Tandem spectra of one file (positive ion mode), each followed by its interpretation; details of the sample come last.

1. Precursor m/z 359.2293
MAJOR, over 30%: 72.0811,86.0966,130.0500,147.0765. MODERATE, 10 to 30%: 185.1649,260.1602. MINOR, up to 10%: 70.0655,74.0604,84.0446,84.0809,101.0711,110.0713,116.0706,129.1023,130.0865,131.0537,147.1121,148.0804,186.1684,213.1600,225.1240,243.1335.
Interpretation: Ion C16H31N4O5+, likely [M+H]+ of C16H30N4O5; structure open. RT 0.5 min.
Possible structures for C16H30N4O5 [M+H]+ (probability): Val-Leu-Gln, CC(C)CC(NC(=O)C(N)C(C)C)C(=O)NC(CCC(N)=O)C(=O)O: 0.21 | Val-Ile-Gln, CCC(C)C(NC(=O)C(N)C(C)C)C(=O)NC(CCC(N)=O)C(=O)O: 0.12 | none of these: 0.67
Fragment ions: 70.0655 C4H8N+ | 72.0811 C4H10N+ | 84.0446 C4H6NO+ | 84.0809 C5H10N+ | 86.0966 C5H12N+ | 101.0711 C4H9N2O+ | 130.0500 C5H8NO3+ | 147.0765 C5H11N2O3+ | 185.1649 C10H21N2O+ | 213.1600 C11H21N2O2+ | 260.1602 C11H22N3O4+

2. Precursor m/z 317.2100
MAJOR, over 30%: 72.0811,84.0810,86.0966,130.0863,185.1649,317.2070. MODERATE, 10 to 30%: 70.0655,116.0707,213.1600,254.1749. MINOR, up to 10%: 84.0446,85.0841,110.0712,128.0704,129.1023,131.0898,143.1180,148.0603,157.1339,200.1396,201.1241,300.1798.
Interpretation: Ion C15H29N2O5+, likely [M+H]+ of C15H28N2O5; structure open. RT 0.5 min.
Possible structures for C15H28N2O5 [M+H]+ (probability): 9-[[(5S)-5-amino-5-carboxypentyl]amino]-9-oxononanoic acid, NC(CCCCNC(=O)CCCCCCCC(=O)O)C(=O)O: 0.07 | 9-[[(1S)-5-amino-1-carboxypentyl]amino]-9-oxononanoic acid, NCCCCC(NC(=O)CCCCCCCC(=O)O)C(=O)O (in silico): 0.05 | none of these: 0.88
Fragment ions: 70.0655 C4H8N+ | 72.0811 C4H10N+ | 84.0446 C4H6NO+ | 84.0810 C5H10N+ | 86.0966 C5H12N+ | 116.0707 C5H10NO2+ | 130.0863 C6H12NO2+ | 143.1180 C7H15N2O+ | 148.0603 C5H10NO4+ | 157.1339 C8H17N2O+ | 185.1649 C10H21N2O+ | 201.1241 C9H17N2O3+ | 213.1600 C11H21N2O2+ | 254.1749 C14H24NO3+ | 317.2070 precursor

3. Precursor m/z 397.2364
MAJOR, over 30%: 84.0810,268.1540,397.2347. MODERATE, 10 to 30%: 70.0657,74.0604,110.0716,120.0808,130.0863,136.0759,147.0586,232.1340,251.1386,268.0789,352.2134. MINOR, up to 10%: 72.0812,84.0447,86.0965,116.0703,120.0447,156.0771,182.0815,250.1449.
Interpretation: Precursor loses CH3NO to 352.2134. Fragments with one fitting formula: 120.0808 C8H10N+, 116.0703 C5H10NO2+, 86.0965 C5H12N+, 84.0810 C5H10N+, 84.0447 C4H6NO+, 74.0604 C3H8NO+, 72.0812 C4H10N+, 70.0657 C4H8N+. Commonly read as 120.0808 (phenylalanine immonium), 84.0810 (lysine or pipecolate immonium), 70.0657 (proline immonium), though other structures fit. Formula: undetermined. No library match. RT 0.5 min.

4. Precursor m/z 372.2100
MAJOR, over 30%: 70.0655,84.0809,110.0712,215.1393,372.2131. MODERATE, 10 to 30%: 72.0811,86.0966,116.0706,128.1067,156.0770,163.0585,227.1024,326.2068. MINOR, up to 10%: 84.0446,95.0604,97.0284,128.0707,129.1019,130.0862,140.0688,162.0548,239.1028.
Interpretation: Ion C17H30N3O6+, likely [M+H]+ of C17H29N3O6; structure open. RT 0.6 min.
Fragment ions: 70.0655 C4H8N+ | 72.0811 C4H10N+ | 84.0446 C4H6NO+ | 84.0809 C5H10N+ | 86.0966 C5H12N+ | 95.0604 C5H7N2+ | 97.0284 C5H5O2+ | 110.0712 C5H8N3+ | 116.0706 C5H10NO2+ | 128.0707 C6H10NO2+ | 128.1067 C7H14NO+ | 129.1019 C6H13N2O+ | 130.0862 C6H12NO2+ | 156.0770 C6H10N3O2+ | 162.0548 C9H8NO2+ | 215.1393 C10H19N2O3+ | 227.1024 C10H15N2O4+ | 239.1028 C11H15N2O4+ | 326.2068 C16H28N3O4+ | 372.2131 precursor

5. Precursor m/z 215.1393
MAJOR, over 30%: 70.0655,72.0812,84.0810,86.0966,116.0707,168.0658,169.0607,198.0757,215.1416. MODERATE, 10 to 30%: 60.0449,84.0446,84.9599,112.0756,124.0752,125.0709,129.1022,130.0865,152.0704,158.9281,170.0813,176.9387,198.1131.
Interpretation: Precursor loses NH3 to 198.1131, C2H7N to 170.0813, C3H9NO2 to 124.0752, C5H7NO3 to 86.0966. Formula candidates: C10H19N2O3+ 0.86. If right, neutral C10H18N2O3, [M+H]+. Assuming C10H19N2O3+: fragment formulas: 198.1131 C10H16NO3+, 170.0813 C8H12NO3+, 152.0704 C8H10NO2+, 130.0865 C6H12NO2+, 129.1022 C6H13N2O+, 125.0709 C6H9N2O+, 124.0752 C7H10NO+, 116.0707 C5H10NO2+, 112.0756 C6H10NO+, 86.0966 C5H12N+, 84.0810 C5H10N+, 84.0446 C4H6NO+, 72.0812 C4H10N+, 70.0655 C4H8N+, 60.0449 C2H6NO+. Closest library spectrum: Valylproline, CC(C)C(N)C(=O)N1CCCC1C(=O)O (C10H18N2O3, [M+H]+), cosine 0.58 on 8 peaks; too weak to name it. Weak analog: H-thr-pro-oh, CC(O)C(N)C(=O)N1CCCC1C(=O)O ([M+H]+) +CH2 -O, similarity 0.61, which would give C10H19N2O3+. RT 0.6 min.

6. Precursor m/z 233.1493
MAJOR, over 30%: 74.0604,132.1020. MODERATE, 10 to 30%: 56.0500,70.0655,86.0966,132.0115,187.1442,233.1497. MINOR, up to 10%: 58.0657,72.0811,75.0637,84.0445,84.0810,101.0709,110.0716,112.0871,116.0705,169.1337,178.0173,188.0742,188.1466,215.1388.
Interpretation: Ion C10H21N2O4+, likely [M+H]+ of C10H20N2O4; structure open. Class: Carboxylic acids and derivatives. RT 0.5 min.
Possible structures for C10H20N2O4 [M+H]+ (probability): Threonylleucine, CC(C)CC(NC(=O)C(N)C(C)O)C(=O)O: 0.30 | Thr-Ile, CCC(C)C(NC(=O)C(N)C(C)O)C(=O)O: 0.10 | none of these: 0.60
Fragment ions: 56.0500 C3H6N+ | 70.0655 C4H8N+ | 72.0811 C4H10N+ | 74.0604 C3H8NO+ | 84.0445 C4H6NO+ | 84.0810 C5H10N+ | 86.0966 C5H12N+ | 101.0709 C4H9N2O+ | 132.1020 C6H14NO2+ | 187.1442 C9H19N2O2+ | 215.1388 C10H19N2O3+ | 233.1497 precursor

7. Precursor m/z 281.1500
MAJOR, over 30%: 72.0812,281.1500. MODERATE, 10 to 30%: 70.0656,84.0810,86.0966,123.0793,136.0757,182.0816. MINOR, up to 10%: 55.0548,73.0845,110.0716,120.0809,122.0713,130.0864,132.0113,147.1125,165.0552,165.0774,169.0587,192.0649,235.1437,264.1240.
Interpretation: Likely Val-Tyr, CC(C)C(N)C(=O)NC(Cc1ccc(O)cc1)C(=O)O or a close isomer (C14H20N2O4, [M+H]+). Class: Carboxylic acids and derivatives. RT 0.6 min.
Possible structures for C14H20N2O4 [M+H]+ (probability): Val-Tyr, CC(C)C(N)C(=O)NC(Cc1ccc(O)cc1)C(=O)O: 0.71 | none of these: 0.29
Fragment ions: 55.0548 C4H7+ | 70.0656 C4H8N+ | 72.0812 C4H10N+ | 84.0810 C5H10N+ | 86.0966 C5H12N+ | 120.0809 C8H10N+ | 123.0793 C8H11O+ | 130.0864 C6H12NO2+ | 136.0757 C8H10NO+ | 147.1125 C6H15N2O2+ | 165.0552 C9H9O3+ | 182.0816 C9H12NO3+ | 192.0649 C10H10NO3+ | 235.1437 C13H19N2O2+ | 264.1240 C14H18NO4+ | 281.1500 precursor

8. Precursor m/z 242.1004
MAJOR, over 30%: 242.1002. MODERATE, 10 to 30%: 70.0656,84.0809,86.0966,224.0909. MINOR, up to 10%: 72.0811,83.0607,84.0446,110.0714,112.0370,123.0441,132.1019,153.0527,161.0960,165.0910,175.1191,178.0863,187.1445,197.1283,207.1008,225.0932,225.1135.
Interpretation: Tentatively pantothenic acid, CC(C)(CO)C(O)C(=O)NCCC(=O)O (C9H17NO5, [M+Na]+). A better scan would help confirm this. RT 0.6 min.
Possible structures for C9H17NO5 [M+Na]+ (probability): pantothenic acid, CC(C)(CO)C(O)C(=O)NCCC(=O)O: 0.61 | none of these: 0.39
Fragment ions: 70.0656 C4H8N+ | 72.0811 C4H10N+ | 84.0446 C4H6NO+ | 84.0809 C5H10N+ | 86.0966 C5H12N+ | 112.0370 C3H7NNaO2+ | 123.0441 C7H7O2+ | 132.1019 C6H14NO2+ | 153.0527 C6H10NaO3+ | 224.0909 C9H15NNaO4+ | 242.1002 precursor

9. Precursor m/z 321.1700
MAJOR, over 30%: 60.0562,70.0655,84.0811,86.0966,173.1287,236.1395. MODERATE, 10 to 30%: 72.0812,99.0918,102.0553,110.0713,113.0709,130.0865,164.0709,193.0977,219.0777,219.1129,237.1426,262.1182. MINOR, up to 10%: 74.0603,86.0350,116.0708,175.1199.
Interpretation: Fragments with one fitting formula: 116.0708 C5H10NO2+, 113.0709 C5H9N2O+, 102.0553 C4H8NO2+, 99.0918 C5H11N2+, 86.0966 C5H12N+, 84.0811 C5H10N+, 74.0603 C3H8NO+, 72.0812 C4H10N+, 70.0655 C4H8N+. Commonly read as 86.0966 (leucine or isoleucine immonium), 84.0811 (lysine or pipecolate immonium), 70.0655 (proline immonium), though other structures fit. Formula: undetermined. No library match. RT 0.5 min.

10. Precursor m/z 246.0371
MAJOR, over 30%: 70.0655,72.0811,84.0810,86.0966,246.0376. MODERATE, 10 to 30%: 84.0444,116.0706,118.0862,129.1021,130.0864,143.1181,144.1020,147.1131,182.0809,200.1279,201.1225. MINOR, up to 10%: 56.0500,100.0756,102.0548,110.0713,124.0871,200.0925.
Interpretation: Composition C10H9NNaO5+; not identified further. Another ion of the same compound would help confirm this. Some main peaks are unassigned, so the spectrum may be mixed. RT 0.5 min.

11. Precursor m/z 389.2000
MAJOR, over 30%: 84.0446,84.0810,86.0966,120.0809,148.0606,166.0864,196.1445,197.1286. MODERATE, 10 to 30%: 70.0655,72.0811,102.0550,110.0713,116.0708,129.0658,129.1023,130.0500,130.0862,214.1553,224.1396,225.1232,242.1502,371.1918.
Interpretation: [M+H]+ of C16H28N4O7; a weak lead is Gln-Leu-Glu, CC(C)CC(NC(=O)C(N)CCC(N)=O)C(=O)NC(CCC(=O)O)C(=O)O or something close to it. A better scan would help confirm this. RT 0.5 min.
Possible structures for C16H28N4O7 [M+H]+ (probability): Gln-Leu-Glu, CC(C)CC(NC(=O)C(N)CCC(N)=O)C(=O)NC(CCC(=O)O)C(=O)O: 0.37 | Gln-Ile-Glu, CCC(C)C(NC(=O)C(N)CCC(N)=O)C(=O)NC(CCC(=O)O)C(=O)O: 0.04 | none of these: 0.59
Fragment ions: 70.0655 C4H8N+ | 72.0811 C4H10N+ | 84.0446 C4H6NO+ | 84.0810 C5H10N+ | 86.0966 C5H12N+ | 102.0550 C4H8NO2+ | 110.0713 C5H8N3+ | 116.0708 C5H10NO2+ | 120.0809 C8H10N+ | 129.0658 C5H9N2O2+ | 129.1023 C6H13N2O+ | 130.0500 C5H8NO3+ | 130.0862 C6H12NO2+ | 148.0606 C5H10NO4+ | 166.0864 C9H12NO2+ | 196.1445 C10H18N3O+ | 197.1286 C10H17N2O2+ | 214.1553 C10H20N3O2+ | 224.1396 C11H18N3O2+ | 225.1232 C11H17N2O3+ | 242.1502 C11H20N3O3+ | 371.1918 C16H27N4O6+

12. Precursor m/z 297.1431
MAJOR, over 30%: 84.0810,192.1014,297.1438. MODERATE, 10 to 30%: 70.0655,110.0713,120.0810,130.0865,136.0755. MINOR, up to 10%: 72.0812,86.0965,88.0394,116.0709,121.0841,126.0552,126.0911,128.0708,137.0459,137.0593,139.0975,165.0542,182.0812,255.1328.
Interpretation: Ion C14H21N2O5+, likely [M+H]+ of C14H20N2O5; structure open. Class: Carboxylic acids and derivatives. A better scan would help confirm this. RT 0.5 min.
Possible structures for C14H20N2O5 [M+H]+ (probability): CC(=O)NC(CCCCn1cc(O)c(=O)cc1C)C(=O)O (in silico): 0.06 | CC(=O)NC(CCCCn1ccc(=O)c(O)c1C)C(=O)O (in silico): 0.04 | CC(=O)NC(CCCCNCC(=O)c1ccco1)C(=O)O (in silico): 0.03 | none of these: 0.87
Fragment ions: 70.0655 C4H8N+ | 72.0812 C4H10N+ | 84.0810 C5H10N+ | 86.0965 C5H12N+ | 88.0394 C3H6NO2+ | 116.0709 C5H10NO2+ | 120.0810 C8H10N+ | 126.0552 C6H8NO2+ | 126.0911 C7H12NO+ | 128.0708 C6H10NO2+ | 130.0865 C6H12NO2+ | 136.0755 C8H10NO+ | 137.0593 C8H9O2+ | 165.0542 C9H9O3+ | 182.0812 C9H12NO3+ | 192.1014 C11H14NO2+ | 255.1328 C12H19N2O4+ | 297.1438 precursor

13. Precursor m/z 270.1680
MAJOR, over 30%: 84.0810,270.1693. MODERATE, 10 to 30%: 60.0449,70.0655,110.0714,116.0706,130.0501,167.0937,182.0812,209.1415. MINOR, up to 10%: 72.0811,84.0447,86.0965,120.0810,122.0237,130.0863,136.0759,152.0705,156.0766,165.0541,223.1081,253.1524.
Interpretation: Best ion formula, uncertain: C12H25NNaO4+. Another ion of the same compound would help confirm this. RT 0.5 min.
Fragment ions: 60.0449 C2H6NO+ | 70.0655 C4H8N+ | 72.0811 C4H10N+ | 84.0447 C4H6NO+ | 84.0810 C5H10N+ | 86.0965 C5H12N+ | 116.0706 C5H10NO2+ | 120.0810 C8H10N+ | 130.0501 C5H8NO3+ | 130.0863 C6H12NO2+ | 136.0759 C8H10NO+ | 270.1693 precursor

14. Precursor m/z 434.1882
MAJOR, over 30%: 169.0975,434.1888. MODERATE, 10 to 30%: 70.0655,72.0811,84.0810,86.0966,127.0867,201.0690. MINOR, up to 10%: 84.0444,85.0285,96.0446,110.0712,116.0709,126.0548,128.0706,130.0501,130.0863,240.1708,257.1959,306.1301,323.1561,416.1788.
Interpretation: Ion C17H32N5O4S2+, likely [M+H]+ of C17H31N5O4S2; structure open. A better scan would help confirm this. RT 0.5 min.
Fragment ions: 70.0655 C4H8N+ | 72.0811 C4H10N+ | 84.0444 C4H6NO+ | 84.0810 C5H10N+ | 85.0285 C4H5O2+ | 86.0966 C5H12N+ | 96.0446 C5H6NO+ | 110.0712 C5H8N3+ | 116.0709 C5H10NO2+ | 126.0548 C6H8NO2+ | 127.0867 C6H11N2O+ | 128.0706 C6H10NO2+ | 130.0501 C5H8NO3+ | 130.0863 C6H12NO2+ | 169.0975 C8H13N2O2+ | 240.1708 C12H22N3O2+ | 257.1959 C12H25N4O2+ | 306.1301 C12H24N3O2S2+ | 323.1561 C12H27N4O2S2+ | 416.1788 C17H30N5O3S2+ | 434.1888 precursor

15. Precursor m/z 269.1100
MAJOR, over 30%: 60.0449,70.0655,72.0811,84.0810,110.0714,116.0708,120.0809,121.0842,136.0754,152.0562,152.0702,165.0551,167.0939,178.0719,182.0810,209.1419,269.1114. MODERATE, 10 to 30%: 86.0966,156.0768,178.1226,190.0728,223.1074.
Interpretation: [M+Na]+ of C10H18N2O5; a weak lead is aspartylleucine, CC(C)CC(NC(=O)C(N)CC(=O)O)C(=O)O or something close to it. Another ion of the same compound would help confirm this. RT 0.5 min.
Fragment ions: 60.0449 C2H6NO+ | 70.0655 C4H8N+ | 72.0811 C4H10N+ | 84.0810 C5H10N+ | 86.0966 C5H12N+ | 116.0708 C5H10NO2+ | 120.0809 C8H10N+ | 136.0754 C8H10NO+ | 152.0562 C4H10NO5+ | 152.0702 C8H10NO2+ | 165.0551 C9H9O3+ | 167.0939 C9H13NO2+• | 178.0719 C6H12NO5+ | 182.0810 C9H12NO3+ | 269.1114 precursor

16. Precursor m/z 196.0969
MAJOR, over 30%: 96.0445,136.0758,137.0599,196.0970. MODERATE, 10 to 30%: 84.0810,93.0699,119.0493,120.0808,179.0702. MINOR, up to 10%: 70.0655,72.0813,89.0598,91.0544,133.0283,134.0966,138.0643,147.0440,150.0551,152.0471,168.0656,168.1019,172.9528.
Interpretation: Composition C10H14NO3+; not identified further. A better scan would help confirm this. RT 0.6 min.
Fragment ions: 70.0655 C4H8N+ | 72.0813 C4H10N+ | 84.0810 C5H10N+ | 89.0598 C4H9O2+ | 91.0544 C7H7+ | 93.0699 C7H9+ | 96.0445 C5H6NO+ | 119.0493 C8H7O+ | 120.0808 C8H10N+ | 133.0283 C8H5O2+ | 134.0966 C9H12N+ | 136.0758 C8H10NO+ | 137.0599 C8H9O2+ | 147.0440 C9H7O2+ | 150.0551 C8H8NO2+ | 168.0656 C8H10NO3+ | 168.1019 C9H14NO2+ | 179.0702 C10H11O3+ | 196.0970 precursor

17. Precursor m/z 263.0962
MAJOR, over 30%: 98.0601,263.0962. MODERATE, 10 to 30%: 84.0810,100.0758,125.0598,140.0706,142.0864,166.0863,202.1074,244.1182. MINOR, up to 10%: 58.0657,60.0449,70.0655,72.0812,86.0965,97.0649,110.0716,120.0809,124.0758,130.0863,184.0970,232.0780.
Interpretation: Best ion formula, uncertain: C12H15N4OS+. A better scan would help confirm this. RT 0.5 min.

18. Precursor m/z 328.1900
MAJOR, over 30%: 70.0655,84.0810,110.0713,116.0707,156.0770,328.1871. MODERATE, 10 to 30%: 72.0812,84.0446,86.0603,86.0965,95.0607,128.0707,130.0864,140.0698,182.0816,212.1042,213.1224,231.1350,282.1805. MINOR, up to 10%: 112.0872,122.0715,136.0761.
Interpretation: Fragments with one fitting formula: 116.0707 C5H10NO2+, 95.0607 C5H7N2+, 86.0965 C5H12N+, 86.0603 C4H8NO+, 84.0810 C5H10N+, 84.0446 C4H6NO+, 72.0812 C4H10N+, 70.0655 C4H8N+. Commonly read as 86.0965 (leucine or isoleucine immonium), 84.0810 (lysine or pipecolate immonium), 84.0446 (glutamate or glutamine fragment), though other structures fit. Formula candidates: C14H27N5O2P+ 0.14. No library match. RT 0.5 min.

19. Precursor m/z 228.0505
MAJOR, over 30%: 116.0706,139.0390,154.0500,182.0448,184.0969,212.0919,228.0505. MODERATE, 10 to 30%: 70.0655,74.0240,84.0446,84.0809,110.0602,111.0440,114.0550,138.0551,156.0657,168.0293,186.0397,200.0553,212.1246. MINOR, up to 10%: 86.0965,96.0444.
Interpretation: Ion C9H10NO6+, likely [M+H]+ of C9H9NO6; structure open. RT 0.5 min.
Fragment ions: 74.0240 C2H4NO2+ | 84.0446 C4H6NO+ | 96.0444 C5H6NO+ | 110.0602 C6H8NO+ | 111.0440 C6H7O2+ | 114.0550 C5H8NO2+ | 138.0551 C7H8NO2+ | 139.0390 C7H7O3+ | 154.0500 C7H8NO3+ | 156.0657 C7H10NO3+ | 168.0293 C7H6NO4+ | 182.0448 C8H8NO4+ | 186.0397 C7H8NO5+ | 200.0553 C8H10NO5+ | 228.0505 precursor

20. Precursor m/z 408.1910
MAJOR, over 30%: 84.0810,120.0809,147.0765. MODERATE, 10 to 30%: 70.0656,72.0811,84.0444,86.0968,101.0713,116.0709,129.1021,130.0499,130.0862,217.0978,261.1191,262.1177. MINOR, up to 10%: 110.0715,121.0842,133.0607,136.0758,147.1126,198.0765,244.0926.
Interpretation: Likely Phe-Asn-Gln, NC(=O)CCC(NC(=O)C(CC(N)=O)NC(=O)C(N)Cc1ccccc1)C(=O)O or a close isomer (C18H25N5O6, [M+H]+). Class: Polypeptides. RT 0.5 min.
Possible structures for C18H25N5O6 [M+H]+ (probability): Phe-Asn-Gln, NC(=O)CCC(NC(=O)C(CC(N)=O)NC(=O)C(N)Cc1ccccc1)C(=O)O: 0.75 | none of these: 0.25
Fragment ions: 70.0656 C4H8N+ | 72.0811 C4H10N+ | 84.0444 C4H6NO+ | 84.0810 C5H10N+ | 86.0968 C5H12N+ | 101.0713 C4H9N2O+ | 110.0715 C5H8N3+ | 116.0709 C5H10NO2+ | 120.0809 C8H10N+ | 129.1021 C6H13N2O+ | 130.0499 C5H8NO3+ | 130.0862 C6H12NO2+ | 133.0607 C4H9N2O3+ | 136.0758 C8H10NO+ | 147.0765 C5H11N2O3+ | 147.1126 C6H15N2O2+ | 217.0978 C12H13N2O2+ | 244.0926 C9H14N3O5+ | 261.1191 C9H17N4O5+ | 262.1177 C13H16N3O3+

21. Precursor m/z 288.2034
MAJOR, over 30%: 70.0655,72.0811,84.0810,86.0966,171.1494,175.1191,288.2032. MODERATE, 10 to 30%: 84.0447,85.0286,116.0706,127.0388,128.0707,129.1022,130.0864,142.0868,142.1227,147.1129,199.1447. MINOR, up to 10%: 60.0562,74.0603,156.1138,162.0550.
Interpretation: [M+H]+ of C12H25N5O3; a weak lead is isoleucylarginine, CCC(C)C(N)C(=O)NC(CCCN=C(N)N)C(=O)O or something close to it. Class: Carboxylic acids and derivatives. RT 0.5 min.
Fragment ions: 70.0655 C4H8N+ | 72.0811 C4H10N+ | 74.0603 C3H8NO+ | 84.0447 C4H6NO+ | 84.0810 C5H10N+ | 85.0286 C4H5O2+ | 86.0966 C5H12N+ | 116.0706 C5H10NO2+ | 127.0388 C6H7O3+ | 128.0707 C6H10NO2+ | 129.1022 C6H13N2O+ | 130.0864 C6H12NO2+ | 142.0868 C7H12NO2+ | 142.1227 C8H16NO+ | 147.1129 C6H15N2O2+ | 156.1138 C7H14N3O+ | 171.1494 C9H19N2O+ | 175.1191 C6H15N4O2+ | 199.1447 C10H19N2O2+ | 288.2032 precursor

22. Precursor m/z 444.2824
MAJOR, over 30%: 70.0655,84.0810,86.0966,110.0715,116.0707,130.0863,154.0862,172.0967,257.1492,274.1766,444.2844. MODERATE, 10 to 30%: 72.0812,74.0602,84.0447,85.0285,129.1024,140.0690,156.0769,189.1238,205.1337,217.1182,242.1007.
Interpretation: Fragments with one fitting formula: 116.0707 C5H10NO2+, 86.0966 C5H12N+, 85.0285 C4H5O2+, 84.0810 C5H10N+, 84.0447 C4H6NO+, 74.0602 C3H8NO+, 72.0812 C4H10N+, 70.0655 C4H8N+. Commonly read as 86.0966 (leucine or isoleucine immonium), 84.0810 (lysine or pipecolate immonium), 84.0447 (glutamate or glutamine fragment), though other structures fit. Formula: undetermined. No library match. RT 0.6 min.

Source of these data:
Species: Mus musculus
Mass spectrometer: Q Exactive
Preparation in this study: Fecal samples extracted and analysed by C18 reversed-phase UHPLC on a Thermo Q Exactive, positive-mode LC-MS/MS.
Material: feces
Medium: regular chow diet
Latitude and longitude as deposited: 42.06 N, 87.67 W
Treatment: sleep disruption
Method: C18 RP UHPLC, Q Exactive, positive mode
Strain: C57BL/6N
Time: before sleep disruption
Data set: ONR MouseStudy
Tags: Sleep Disruption
